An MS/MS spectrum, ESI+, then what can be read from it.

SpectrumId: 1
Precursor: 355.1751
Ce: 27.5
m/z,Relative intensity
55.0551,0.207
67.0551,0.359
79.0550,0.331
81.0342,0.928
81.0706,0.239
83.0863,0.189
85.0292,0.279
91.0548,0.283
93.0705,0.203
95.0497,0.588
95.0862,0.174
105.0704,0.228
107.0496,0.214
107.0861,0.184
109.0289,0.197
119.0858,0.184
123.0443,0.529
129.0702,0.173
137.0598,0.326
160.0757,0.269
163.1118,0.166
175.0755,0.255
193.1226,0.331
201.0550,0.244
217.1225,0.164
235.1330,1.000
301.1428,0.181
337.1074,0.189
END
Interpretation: Mass differences fit C6H10O5 to 193.1226. Tentative formulas, best first: C18H27O7+ (score 0.74, explains 77%). If right, neutral C18H26O7, [M+H]+. Under C18H27O7+: peaks explained: 235.1330 C14H19O3+, 217.1225 C14H17O2+, 193.1226 C12H17O2+, 175.0755 C11H11O2+, 163.1118 C11H15O+, 137.0598 C8H9O2+, 129.0702 C10H9+, 123.0443 C7H7O2+, 119.0858 C9H11+, 109.0289 C6H5O2+, 107.0861 C8H11+, 107.0496 C7H7O+, 105.0704 C8H9+, 95.0862 C7H11+, 95.0497 C6H7O+, 93.0705 C7H9+, 91.0548 C7H7+, 85.0292 C4H5O2+, 83.0863 C6H11+, 81.0706 C6H9+, 81.0342 C5H5O+, 79.0550 C6H7+, 67.0551 C5H7+, 55.0551 C4H7+. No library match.

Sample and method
Organism listed for the study: Broussonetia papyrifera
MS platform: Q Exactive
Dataset: Reference metabolome of Broussonetia papyrifera, several tissues, redundant spectra removed
